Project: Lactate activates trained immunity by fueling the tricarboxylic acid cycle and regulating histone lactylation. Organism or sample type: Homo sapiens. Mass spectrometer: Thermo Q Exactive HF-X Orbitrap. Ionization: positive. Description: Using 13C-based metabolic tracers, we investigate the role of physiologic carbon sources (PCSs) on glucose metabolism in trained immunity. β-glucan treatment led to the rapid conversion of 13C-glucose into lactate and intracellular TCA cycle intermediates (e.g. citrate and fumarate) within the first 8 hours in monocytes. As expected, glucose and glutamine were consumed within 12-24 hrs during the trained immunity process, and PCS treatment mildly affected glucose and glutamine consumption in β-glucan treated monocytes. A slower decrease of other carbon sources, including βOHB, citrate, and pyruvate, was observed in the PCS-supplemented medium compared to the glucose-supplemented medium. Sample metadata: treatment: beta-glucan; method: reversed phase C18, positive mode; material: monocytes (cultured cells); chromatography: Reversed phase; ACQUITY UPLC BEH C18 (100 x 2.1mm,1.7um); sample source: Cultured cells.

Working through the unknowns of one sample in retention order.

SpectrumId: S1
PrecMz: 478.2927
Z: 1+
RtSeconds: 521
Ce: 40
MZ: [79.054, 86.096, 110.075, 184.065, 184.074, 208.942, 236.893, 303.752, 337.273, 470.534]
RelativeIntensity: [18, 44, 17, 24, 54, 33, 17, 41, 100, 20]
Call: Ion formula probably C23H45NO7P+.
Peak formulas, by exact mass: m/z 79.054 C6H7+; m/z 86.096 C5H12N+; m/z 337.273 C21H37O3+

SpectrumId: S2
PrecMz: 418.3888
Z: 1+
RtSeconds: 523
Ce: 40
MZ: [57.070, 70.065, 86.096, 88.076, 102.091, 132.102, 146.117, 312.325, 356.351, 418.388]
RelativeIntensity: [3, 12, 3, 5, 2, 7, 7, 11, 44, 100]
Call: Likely CCCCCCCCCCCCCCCCN(CCOCCO)CCOCCO or a close isomer (C24H51NO4, [M+H]+). Likely class: Organonitrogen compounds.
Possible structures for C24H51NO4 [M+H]+ (probability): CCCCCCCCCCCCCCCCN(CCOCCO)CCOCCO, p=0.74; other, p=0.26
Peak formulas, by exact mass: m/z 57.070 C4H9+; m/z 70.065 C4H8N+; m/z 86.096 C5H12N+; m/z 88.076 C4H10NO+; m/z 102.091 C5H12NO+; m/z 132.102 C6H14NO2+; m/z 146.117 C7H16NO2+; m/z 312.325 C20H42NO+; m/z 356.351 C22H46NO2+ (C2H6O2 lost); m/z 418.388 precursor

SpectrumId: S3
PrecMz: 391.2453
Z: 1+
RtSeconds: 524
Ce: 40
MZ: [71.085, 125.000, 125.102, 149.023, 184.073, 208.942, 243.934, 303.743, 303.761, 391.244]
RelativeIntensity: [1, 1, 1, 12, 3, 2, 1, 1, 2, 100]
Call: Ion formula probably C21H36NaO5+.
Peak formulas, by exact mass: m/z 71.085 C5H11+; m/z 149.023 C8H5O3+; m/z 391.244 precursor

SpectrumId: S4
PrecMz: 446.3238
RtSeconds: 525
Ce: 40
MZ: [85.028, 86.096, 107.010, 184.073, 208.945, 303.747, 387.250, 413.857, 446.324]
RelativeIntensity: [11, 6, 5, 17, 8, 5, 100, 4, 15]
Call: Probably CAR 18:2, C25H45NO4, as [M+Na]+.
Peak formulas, by exact mass: m/z 85.028 C4H5O2+; m/z 86.096 C5H12N+; m/z 107.010 C4H4NaO2+; m/z 387.250 C22H36NaO4+ (C3H9N lost); m/z 446.324 precursor

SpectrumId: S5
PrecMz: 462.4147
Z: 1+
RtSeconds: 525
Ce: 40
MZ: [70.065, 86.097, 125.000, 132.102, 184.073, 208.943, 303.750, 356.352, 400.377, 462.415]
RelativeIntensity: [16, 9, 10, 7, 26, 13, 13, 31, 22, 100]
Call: Fragments with one fitting formula: 132.102 C6H14NO2+, 86.097 C5H12N+, 70.065 C4H8N+. Possible markers: 70.065 (proline immonium).

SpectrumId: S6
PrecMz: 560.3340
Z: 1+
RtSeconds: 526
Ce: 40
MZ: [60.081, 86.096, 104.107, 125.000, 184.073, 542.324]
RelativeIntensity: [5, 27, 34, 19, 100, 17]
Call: Likely formula C28H50NO8P ([M+H]+, ion C28H51NO8P+).
Peak formulas, by exact mass: m/z 60.081 C3H10N+; m/z 86.096 C5H12N+; m/z 104.107 C5H14NO+; m/z 125.000 C2H6O4P+; m/z 542.324 C28H49NO7P+ (H2O lost)

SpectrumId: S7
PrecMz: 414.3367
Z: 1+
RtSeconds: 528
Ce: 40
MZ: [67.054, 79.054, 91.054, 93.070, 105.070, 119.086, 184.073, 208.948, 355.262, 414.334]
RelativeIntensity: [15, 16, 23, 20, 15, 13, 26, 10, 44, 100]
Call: Fragments with one fitting formula: 119.086 C9H11+, 105.070 C8H9+, 93.070 C7H9+, 91.054 C7H7+, 79.054 C6H7+, 67.054 C5H7+. Possible markers: 91.054 (benzyl or tropylium).

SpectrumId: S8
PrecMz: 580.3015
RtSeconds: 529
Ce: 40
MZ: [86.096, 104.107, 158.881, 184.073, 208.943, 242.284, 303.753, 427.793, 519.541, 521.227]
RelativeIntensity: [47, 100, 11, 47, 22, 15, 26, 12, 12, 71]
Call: Tentatively the lipid LPC 20:5;O (C28H48NO8P, [M+Na]+). This ion alone may not settle the call.
Peak formulas, by exact mass: m/z 86.096 C5H12N+; m/z 104.107 C5H14NO+; m/z 242.284 C16H36N+; m/z 521.227 C25H39NaO8P+ (C3H9N lost)

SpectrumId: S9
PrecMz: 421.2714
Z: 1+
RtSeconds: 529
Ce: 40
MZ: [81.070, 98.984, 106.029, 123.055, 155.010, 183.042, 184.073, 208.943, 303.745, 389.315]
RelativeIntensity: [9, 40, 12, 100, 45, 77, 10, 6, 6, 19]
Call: Ion formula probably C23H42KO4+. This ion alone may not settle the call. The spectrum may be mixed.
Peak formulas, by exact mass: m/z 81.070 C6H9+; m/z 98.984 C2H4KO2+; m/z 155.010 C5H8KO3+; m/z 183.042 C7H12KO3+

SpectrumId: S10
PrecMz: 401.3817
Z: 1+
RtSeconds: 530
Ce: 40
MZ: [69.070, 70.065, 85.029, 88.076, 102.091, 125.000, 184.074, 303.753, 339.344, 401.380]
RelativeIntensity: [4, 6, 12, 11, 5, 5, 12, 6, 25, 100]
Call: Fragments with one fitting formula: 102.091 C5H12NO+, 88.076 C4H10NO+, 85.029 C4H5O2+, 70.065 C4H8N+, 69.070 C5H9+. Possible markers: 70.065 (proline immonium).

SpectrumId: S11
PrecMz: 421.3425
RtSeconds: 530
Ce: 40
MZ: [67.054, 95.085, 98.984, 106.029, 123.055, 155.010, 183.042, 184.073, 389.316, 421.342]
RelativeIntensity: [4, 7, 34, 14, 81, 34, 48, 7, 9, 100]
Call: Fragments with one fitting formula: 123.055 C6H7N2O+, 95.085 C7H11+, 67.054 C5H7+. The spectrum may be mixed.

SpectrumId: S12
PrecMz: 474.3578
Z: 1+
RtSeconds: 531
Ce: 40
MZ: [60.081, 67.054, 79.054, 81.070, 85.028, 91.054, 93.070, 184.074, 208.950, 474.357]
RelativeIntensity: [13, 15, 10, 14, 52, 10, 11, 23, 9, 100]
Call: Ranked ion formulas (unconfirmed): C29H48NO4+ (76% of fragment height). Assuming C29H48NO4+: assigned ions: 93.070 C7H9+, 91.054 C7H7+, 85.028 C4H5O2+, 81.070 C6H9+, 79.054 C6H7+, 67.054 C5H7+, 60.081 C3H10N+. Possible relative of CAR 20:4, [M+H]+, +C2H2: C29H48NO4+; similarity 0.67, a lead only.

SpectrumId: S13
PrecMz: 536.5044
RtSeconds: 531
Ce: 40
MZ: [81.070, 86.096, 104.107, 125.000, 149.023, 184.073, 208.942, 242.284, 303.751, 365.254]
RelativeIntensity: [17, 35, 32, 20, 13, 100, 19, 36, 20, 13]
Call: Fragments with one fitting formula: 104.107 C5H14NO+, 86.096 C5H12N+, 81.070 C6H9+. Possible markers: 104.107 (choline).

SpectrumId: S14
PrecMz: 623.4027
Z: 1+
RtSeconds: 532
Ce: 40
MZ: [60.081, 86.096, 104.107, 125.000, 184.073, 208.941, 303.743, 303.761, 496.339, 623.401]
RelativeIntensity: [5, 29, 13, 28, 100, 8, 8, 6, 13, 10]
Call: Probably PC 22:2;O, C30H56NO9P, as [M+NH4]+.
Peak formulas, by exact mass: m/z 60.081 C3H10N+; m/z 86.096 C5H12N+; m/z 104.107 C5H14NO+; m/z 125.000 C2H6O4P+; m/z 496.339 C24H51NO7P+; m/z 623.401 precursor

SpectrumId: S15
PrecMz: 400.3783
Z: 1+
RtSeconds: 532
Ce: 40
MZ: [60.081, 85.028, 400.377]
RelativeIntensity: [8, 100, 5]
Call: Ion formula probably C24H50NO3+. The spectrum may be mixed.
Peak formulas, by exact mass: m/z 60.081 C3H10N+; m/z 85.028 C4H5O2+; m/z 400.377 precursor
